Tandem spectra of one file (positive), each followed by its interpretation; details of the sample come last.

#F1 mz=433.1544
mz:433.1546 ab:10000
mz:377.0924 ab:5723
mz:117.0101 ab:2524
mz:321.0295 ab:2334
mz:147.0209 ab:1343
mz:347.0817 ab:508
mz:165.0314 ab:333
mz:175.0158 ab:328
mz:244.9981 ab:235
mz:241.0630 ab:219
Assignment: Ion formula probably C19H31O7P2+. Retention time: 265 s.
Ranked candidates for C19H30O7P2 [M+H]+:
CC(C)(C)c1ccc(OP2(=O)OCC3(COP(=O)(O)C3)CO2)c(C(C)(C)C)c1 (in silico) 16%
not listed 84%
Peak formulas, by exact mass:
147.0209 = C5H8O3P+
165.0314 = C5H10O4P+
175.0158 = C6H8O4P+
244.9981 = C5H11O7P2+ (loss of C14H20)
321.0295 = C11H15O7P2+ (loss of C8H16)
347.0817 = C14H21O6P2+ (loss of C5H10O)
377.0924 = C15H23O7P2+ (loss of C4H8)
433.1546 = C19H31O7P2+ (precursor)

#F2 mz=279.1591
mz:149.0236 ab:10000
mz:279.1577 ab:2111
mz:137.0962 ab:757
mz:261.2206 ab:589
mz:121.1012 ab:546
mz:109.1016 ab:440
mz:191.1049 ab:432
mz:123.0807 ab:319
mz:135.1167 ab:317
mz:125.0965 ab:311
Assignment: Likely formula C16H22O4 ([M+H]+, ion C16H23O4+). Likely class: Benzene and substituted derivatives. Retention time: 311 s.
Ranked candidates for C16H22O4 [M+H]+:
Dibutyl phthalate, CCCCOC(=O)c1ccccc1C(=O)OCCCC 30%
Diisobutyl phthalate, CC(C)COC(=O)c1ccccc1C(=O)OCC(C)C 7%
MEHP, CCCCC(CC)COC(=O)c1ccccc1C(=O)O 5%
not listed 58%
Peak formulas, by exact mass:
109.1016 = C8H13+ (loss of C8H10O4)
121.1012 = C9H13+ (loss of C7H10O4)
137.0962 = C9H13O+ (loss of C7H10O3)
149.0236 = C8H5O3+ (loss of C8H18O)
279.1577 = C16H23O4+ (precursor)

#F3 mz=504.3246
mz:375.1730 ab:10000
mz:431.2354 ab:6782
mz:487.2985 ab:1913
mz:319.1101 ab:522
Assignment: Ion formula probably C29H47NO4P+. Retention time: 304 s.
Ranked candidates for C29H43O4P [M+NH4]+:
CC(C)(C)c1cc2c(c(C(C)(C)C)c1)OP(=O)(O)Oc1c(cc(C(C)(C)C)cc1C(C)(C)C)C2 47%
not listed 53%
Peak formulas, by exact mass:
319.1101 = C17H20O4P+ (loss of C12H27N)
375.1730 = C21H28O4P+ (loss of C8H19N)
431.2354 = C25H36O4P+ (loss of C4H11N)
487.2985 = C29H44O4P+ (loss of NH3)

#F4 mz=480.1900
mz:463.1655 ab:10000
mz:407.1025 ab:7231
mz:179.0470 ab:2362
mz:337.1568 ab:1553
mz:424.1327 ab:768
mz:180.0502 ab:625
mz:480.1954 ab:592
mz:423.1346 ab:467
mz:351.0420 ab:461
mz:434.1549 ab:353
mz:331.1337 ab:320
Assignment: Not annotated. Retention time: 269 s.

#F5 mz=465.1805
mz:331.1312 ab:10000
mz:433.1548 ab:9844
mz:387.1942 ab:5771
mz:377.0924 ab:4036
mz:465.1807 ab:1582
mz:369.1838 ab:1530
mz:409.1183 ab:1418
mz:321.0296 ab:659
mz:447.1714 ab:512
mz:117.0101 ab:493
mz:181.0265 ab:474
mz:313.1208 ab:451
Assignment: Ranked ion formulas (unconfirmed): C20H35O8P2+ (98% of fragment height). If right, neutral C20H34O8P2, [M+H]+. If C20H35O8P2+: fragments: 447.1714 C20H33O7P2+, 433.1548 C19H31O7P2+, 409.1183 C16H27O8P2+, 377.0924 C15H23O7P2+, 369.1838 C19H30O5P+, 321.0296 C11H15O7P2+, 313.1208 C15H22O5P+, 181.0265 C5H10O5P+. Precursor loses CH4O to 433.1548, C4H8 to 409.1183. Retention time: 272 s.

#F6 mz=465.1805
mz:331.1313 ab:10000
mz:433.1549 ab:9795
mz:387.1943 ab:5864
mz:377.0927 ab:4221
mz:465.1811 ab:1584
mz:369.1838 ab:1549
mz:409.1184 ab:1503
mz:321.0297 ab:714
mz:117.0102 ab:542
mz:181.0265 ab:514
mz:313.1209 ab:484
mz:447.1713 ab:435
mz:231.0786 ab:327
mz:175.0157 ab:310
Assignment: Ranked ion formulas (unconfirmed): C20H35O8P2+ (100% of fragment height). If right, neutral C20H34O8P2, [M+H]+. If C20H35O8P2+: main product ions: 447.1713 C20H33O7P2+, 433.1549 C19H31O7P2+, 409.1184 C16H27O8P2+, 377.0927 C15H23O7P2+, 369.1838 C19H30O5P+, 321.0297 C11H15O7P2+, 313.1209 C15H22O5P+, 181.0265 C5H10O5P+. Precursor loses CH4O to 433.1549, C4H8 to 409.1184. Retention time: 251 s.

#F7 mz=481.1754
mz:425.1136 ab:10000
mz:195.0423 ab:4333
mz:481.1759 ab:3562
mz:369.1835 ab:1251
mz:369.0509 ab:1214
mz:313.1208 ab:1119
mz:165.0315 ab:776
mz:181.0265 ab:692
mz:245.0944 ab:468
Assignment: Ranked ion formulas (unconfirmed): C20H35O9P2+ (100% of fragment height); C25H31NaO6P+ (100% of fragment height). Precursor loses C4H8 to 425.1136. Retention time: 298 s.

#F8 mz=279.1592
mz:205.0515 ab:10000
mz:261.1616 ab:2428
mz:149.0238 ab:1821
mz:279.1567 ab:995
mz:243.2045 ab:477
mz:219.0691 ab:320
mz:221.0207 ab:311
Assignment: Ion formula C16H23O4+; adduct and structure open. This scan alone may not settle the call. Some main peaks are unassigned, so the spectrum may be mixed. Retention time: 300 s.

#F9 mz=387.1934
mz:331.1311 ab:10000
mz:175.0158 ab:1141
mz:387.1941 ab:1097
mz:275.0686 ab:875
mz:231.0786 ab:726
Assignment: Ranked ion formulas (unconfirmed): C19H32O6P+ (100% of fragment height); C24H28NaO3+ (100% of fragment height). If right, neutral C19H31O6P, [M+H]+. If C19H32O6P+: main product ions: 331.1311 C15H24O6P+, 275.0686 C11H16O6P+, 231.0786 C10H16O4P+, 175.0158 C6H8O4P+. Precursor loses C4H8 to 331.1311. Retention time: 264 s.

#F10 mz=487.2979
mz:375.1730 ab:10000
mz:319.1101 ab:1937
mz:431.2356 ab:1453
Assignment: [M+H]+ of C29H43O4P; best candidate, uncertain: CC(C)(C)c1cc2c(c(C(C)(C)C)c1)OP(=O)(O)Oc1c(cc(C(C)(C)C)cc1C(C)(C)C)C2. Likely class: Organic phosphoric acids and derivatives. Retention time: 313 s.
Ranked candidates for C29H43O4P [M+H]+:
CC(C)(C)c1cc2c(c(C(C)(C)C)c1)OP(=O)(O)Oc1c(cc(C(C)(C)C)cc1C(C)(C)C)C2 54%
CC(C)(C)c1ccc2c(C(C)(C)C)c1Cc1c(C(C)(C)C)ccc(c1C(C)(C)C)OP(=O)(O)O2 4%
COP1(=O)Oc2c(cc(C(C)(C)C)cc2C(C)(C)C)-c2cc(C(C)(C)C)cc(C(C)(C)C)c2O1 4%
CC(C)(C)c1cc2c(c(C(C)(C)C)c1)Cc1c(cc(C(C)(C)C)cc1C(C)(C)C)OP(=O)(O)O2 4%
not listed 34%
Peak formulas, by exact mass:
319.1101 = C17H20O4P+ (loss of C12H24)
375.1730 = C21H28O4P+ (loss of C8H16)
431.2356 = C25H36O4P+ (loss of C4H8)

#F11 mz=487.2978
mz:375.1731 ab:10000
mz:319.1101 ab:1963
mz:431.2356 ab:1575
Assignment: [M+H]+ of C29H43O4P; best candidate, uncertain: CC(C)(C)c1cc2c(c(C(C)(C)C)c1)OP(=O)(O)Oc1c(cc(C(C)(C)C)cc1C(C)(C)C)C2. Likely class: Organic phosphoric acids and derivatives. Retention time: 303 s.
Ranked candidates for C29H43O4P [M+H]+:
CC(C)(C)c1cc2c(c(C(C)(C)C)c1)OP(=O)(O)Oc1c(cc(C(C)(C)C)cc1C(C)(C)C)C2 54%
CC(C)(C)c1ccc2c(C(C)(C)C)c1Cc1c(C(C)(C)C)ccc(c1C(C)(C)C)OP(=O)(O)O2 4%
COP1(=O)Oc2c(cc(C(C)(C)C)cc2C(C)(C)C)-c2cc(C(C)(C)C)cc(C(C)(C)C)c2O1 4%
CC(C)(C)c1cc2c(c(C(C)(C)C)c1)Cc1c(cc(C(C)(C)C)cc1C(C)(C)C)OP(=O)(O)O2 4%
not listed 34%
Peak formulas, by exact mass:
319.1101 = C17H20O4P+ (loss of C12H24)
375.1731 = C21H28O4P+ (loss of C8H16)
431.2356 = C25H36O4P+ (loss of C4H8)

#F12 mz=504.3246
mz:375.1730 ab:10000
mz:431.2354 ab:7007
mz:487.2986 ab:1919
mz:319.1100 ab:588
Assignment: Ion formula probably C29H47NO4P+. Retention time: 313 s.
Ranked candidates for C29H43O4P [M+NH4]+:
CC(C)(C)c1cc2c(c(C(C)(C)C)c1)OP(=O)(O)Oc1c(cc(C(C)(C)C)cc1C(C)(C)C)C2 47%
not listed 53%
Peak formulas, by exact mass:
319.1100 = C17H20O4P+ (loss of C12H27N)
375.1730 = C21H28O4P+ (loss of C8H19N)
431.2354 = C25H36O4P+ (loss of C4H11N)
487.2986 = C29H44O4P+ (loss of NH3)

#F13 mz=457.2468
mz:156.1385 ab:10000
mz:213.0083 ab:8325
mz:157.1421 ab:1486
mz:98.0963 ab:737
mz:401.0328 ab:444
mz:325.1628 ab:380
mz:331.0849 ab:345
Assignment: By mass alone: 156.1385 C9H18NO+, 98.0963 C6H12N+. Retention time: 313 s.

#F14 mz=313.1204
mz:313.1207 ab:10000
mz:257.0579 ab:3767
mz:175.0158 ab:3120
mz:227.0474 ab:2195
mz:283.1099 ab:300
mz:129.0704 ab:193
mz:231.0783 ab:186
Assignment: Ranked ion formulas (unconfirmed): C15H22O5P+ (83% of fragment height); C20H18NaO2+ (81% of fragment height). If right, neutral C15H21O5P, [M+H]+. If C15H22O5P+: peaks explained: 283.1099 C14H20O4P+, 257.0579 C11H14O5P+, 231.0783 C10H16O4P+, 227.0474 C10H12O4P+, 175.0158 C6H8O4P+, 129.0704 C10H9+. Precursor loses C4H8 to 257.0579. Retention time: 286 s.

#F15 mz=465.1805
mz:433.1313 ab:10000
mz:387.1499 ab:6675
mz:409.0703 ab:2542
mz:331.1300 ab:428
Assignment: Ranked ion formulas (unconfirmed): C21H29N4O6S+ (68% of fragment height). Retention time: 272 s.

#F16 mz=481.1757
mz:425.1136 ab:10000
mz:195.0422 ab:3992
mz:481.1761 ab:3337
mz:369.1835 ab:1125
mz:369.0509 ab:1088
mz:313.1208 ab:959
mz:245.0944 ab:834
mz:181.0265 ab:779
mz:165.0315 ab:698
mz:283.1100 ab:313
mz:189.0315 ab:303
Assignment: Ranked ion formulas (unconfirmed): C20H35O9P2+ (100% of fragment height); C25H31NaO6P+ (100% of fragment height). Precursor loses C4H8 to 425.1136. Retention time: 315 s.

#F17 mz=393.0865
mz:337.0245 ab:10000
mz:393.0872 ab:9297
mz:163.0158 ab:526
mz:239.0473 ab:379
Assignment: Ranked ion formulas (unconfirmed): C15H23O8P2+ (100% of fragment height); C20H19NaO5P+ (100% of fragment height). Precursor loses C4H8 to 337.0245. Retention time: 289 s.

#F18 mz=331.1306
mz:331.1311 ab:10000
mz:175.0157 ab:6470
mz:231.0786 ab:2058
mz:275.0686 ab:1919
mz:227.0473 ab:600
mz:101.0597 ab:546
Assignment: Ion formula probably C15H24O6P+. Retention time: 267 s.
Ranked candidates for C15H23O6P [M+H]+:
CCCCOP(=O)(OCC1(CO)COC1)Oc1ccccc1 (in silico) 15%
not listed 85%
Peak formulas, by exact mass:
101.0597 = C5H9O2+
175.0157 = C6H8O4P+ (loss of C9H16O2)
227.0473 = C10H12O4P+ (loss of C5H12O2)
231.0786 = C10H16O4P+ (loss of C5H8O2)
275.0686 = C11H16O6P+ (loss of C4H8)
331.1311 = C15H24O6P+ (precursor)

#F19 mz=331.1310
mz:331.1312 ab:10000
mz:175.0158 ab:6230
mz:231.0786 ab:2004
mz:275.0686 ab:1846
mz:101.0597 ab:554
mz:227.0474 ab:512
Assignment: Ion formula probably C15H24O6P+. Retention time: 276 s.
Ranked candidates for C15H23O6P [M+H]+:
CCCCOP(=O)(OCC1(CO)COC1)Oc1ccccc1 (in silico) 15%
not listed 85%
Peak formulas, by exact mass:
101.0597 = C5H9O2+
175.0158 = C6H8O4P+ (loss of C9H16O2)
227.0474 = C10H12O4P+ (loss of C5H12O2)
231.0786 = C10H16O4P+ (loss of C5H8O2)
275.0686 = C11H16O6P+ (loss of C4H8)
331.1312 = C15H24O6P+ (precursor)

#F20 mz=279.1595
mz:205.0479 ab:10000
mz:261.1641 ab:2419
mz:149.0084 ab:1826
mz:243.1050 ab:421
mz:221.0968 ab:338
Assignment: Ion formula C16H23O4+; adduct and structure open. This scan alone may not settle the call. Some main peaks are unassigned, so the spectrum may be mixed. Retention time: 288 s.

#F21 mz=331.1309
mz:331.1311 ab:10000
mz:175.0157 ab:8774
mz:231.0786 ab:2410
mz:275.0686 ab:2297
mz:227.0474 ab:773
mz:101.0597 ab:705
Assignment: Ion formula probably C15H24O6P+. Retention time: 258 s.
Ranked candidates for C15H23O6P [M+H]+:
CCCCOP(=O)(OCC1(CO)COC1)Oc1ccccc1 (in silico) 15%
not listed 85%
Peak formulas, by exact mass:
101.0597 = C5H9O2+
175.0157 = C6H8O4P+ (loss of C9H16O2)
227.0474 = C10H12O4P+ (loss of C5H12O2)
231.0786 = C10H16O4P+ (loss of C5H8O2)
275.0686 = C11H16O6P+ (loss of C4H8)
331.1311 = C15H24O6P+ (precursor)

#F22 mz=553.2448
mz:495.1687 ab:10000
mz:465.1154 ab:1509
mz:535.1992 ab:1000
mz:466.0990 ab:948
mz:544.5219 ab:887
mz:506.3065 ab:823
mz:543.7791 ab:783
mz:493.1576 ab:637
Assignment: Ion formula probably C32H33N4O5+. Retention time: 261 s.

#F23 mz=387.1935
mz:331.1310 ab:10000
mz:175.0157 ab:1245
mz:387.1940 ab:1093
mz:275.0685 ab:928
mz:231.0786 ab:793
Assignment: Ranked ion formulas (unconfirmed): C19H32O6P+ (100% of fragment height); C24H28NaO3+ (100% of fragment height). If C19H32O6P+: assigned ions: 331.1310 C15H24O6P+, 275.0685 C11H16O6P+, 231.0786 C10H16O4P+, 175.0157 C6H8O4P+. Precursor loses C4H8 to 331.1310. Retention time: 254 s.

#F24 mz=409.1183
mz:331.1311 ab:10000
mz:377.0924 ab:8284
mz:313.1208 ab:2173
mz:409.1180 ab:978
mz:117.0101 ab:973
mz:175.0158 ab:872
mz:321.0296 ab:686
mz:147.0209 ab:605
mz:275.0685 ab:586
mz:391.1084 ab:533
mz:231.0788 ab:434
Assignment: Reads as metal adduct ion. Retention time: 256 s.

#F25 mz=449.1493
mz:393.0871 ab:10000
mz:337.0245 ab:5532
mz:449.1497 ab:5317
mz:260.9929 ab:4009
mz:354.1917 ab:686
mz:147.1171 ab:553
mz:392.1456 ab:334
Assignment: Precursor loses C4H8 to 393.0871. By mass alone: 147.1171 C11H15+. Retention time: 280 s.

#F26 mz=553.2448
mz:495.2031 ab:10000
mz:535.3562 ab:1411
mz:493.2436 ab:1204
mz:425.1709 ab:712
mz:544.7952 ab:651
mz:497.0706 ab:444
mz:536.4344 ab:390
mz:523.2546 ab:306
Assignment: Unknown. Retention time: 278 s.

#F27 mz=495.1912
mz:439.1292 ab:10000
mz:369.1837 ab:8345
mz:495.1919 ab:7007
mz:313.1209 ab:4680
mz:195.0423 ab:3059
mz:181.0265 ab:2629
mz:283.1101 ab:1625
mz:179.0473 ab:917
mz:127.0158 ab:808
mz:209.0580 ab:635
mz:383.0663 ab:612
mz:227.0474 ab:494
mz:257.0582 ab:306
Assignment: Ranked ion formulas (unconfirmed): C21H37O9P2+ (100% of fragment height). If right, neutral C21H36O9P2, [M+H]+. If C21H37O9P2+: main product ions: 439.1292 C17H29O9P2+, 383.0663 C13H21O9P2+, 369.1837 C19H30O5P+, 313.1209 C15H22O5P+, 283.1101 C14H20O4P+, 227.0474 C10H12O4P+, 209.0580 C7H14O5P+, 195.0423 C6H12O5P+, 181.0265 C5H10O5P+, 179.0473 C6H12O4P+, 127.0158 C2H8O4P+. Precursor loses C4H8 to 439.1292. Retention time: 265 s.

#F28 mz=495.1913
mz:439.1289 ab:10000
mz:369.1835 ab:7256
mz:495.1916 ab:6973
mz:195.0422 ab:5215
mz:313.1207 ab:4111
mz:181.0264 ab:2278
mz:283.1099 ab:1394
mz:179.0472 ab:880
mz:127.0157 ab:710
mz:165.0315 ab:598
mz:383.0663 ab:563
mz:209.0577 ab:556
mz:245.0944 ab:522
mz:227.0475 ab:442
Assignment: Ranked ion formulas (unconfirmed): C21H37O9P2+ (98% of fragment height). If right, neutral C21H36O9P2, [M+H]+. If C21H37O9P2+: peaks explained: 439.1289 C17H29O9P2+, 383.0663 C13H21O9P2+, 369.1835 C19H30O5P+, 313.1207 C15H22O5P+, 283.1099 C14H20O4P+, 245.0944 C11H18O4P+, 227.0475 C10H12O4P+, 209.0577 C7H14O5P+, 195.0422 C6H12O5P+, 181.0264 C5H10O5P+, 179.0472 C6H12O4P+, 165.0315 C5H10O4P+, 127.0157 C2H8O4P+. Precursor loses C4H8 to 439.1289. Retention time: 275 s.

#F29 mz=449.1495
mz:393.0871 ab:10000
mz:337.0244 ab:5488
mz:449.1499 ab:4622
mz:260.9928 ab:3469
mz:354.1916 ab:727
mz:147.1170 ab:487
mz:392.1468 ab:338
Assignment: Ranked ion formulas (unconfirmed): C24H27NaO5P+ (86% of fragment height). Precursor loses C4H8 to 393.0871. Retention time: 289 s.

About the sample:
Sample origin: Homo sapiens
Mass spectrometer: LTQ Velos ETD
Preparation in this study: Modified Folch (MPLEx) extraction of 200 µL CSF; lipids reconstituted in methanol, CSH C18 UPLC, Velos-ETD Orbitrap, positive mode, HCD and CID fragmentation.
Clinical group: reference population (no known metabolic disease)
Material: cerebrospinal fluid
Method: lipidomics LC-MS/MS positive mode
Study: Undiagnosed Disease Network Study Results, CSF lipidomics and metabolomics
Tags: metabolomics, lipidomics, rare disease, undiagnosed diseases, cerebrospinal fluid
